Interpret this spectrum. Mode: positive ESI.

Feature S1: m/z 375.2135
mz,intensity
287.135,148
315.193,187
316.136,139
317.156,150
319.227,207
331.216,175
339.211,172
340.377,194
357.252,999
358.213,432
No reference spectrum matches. Formula: undetermined. Mass differences fit C2H4O2 to 315.193. Retention 0.2 min.

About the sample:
Instrument: LTQ Velos ETD
Sample metadata: method: lipidomics LC-MS/MS positive mode; run type: blank
Project: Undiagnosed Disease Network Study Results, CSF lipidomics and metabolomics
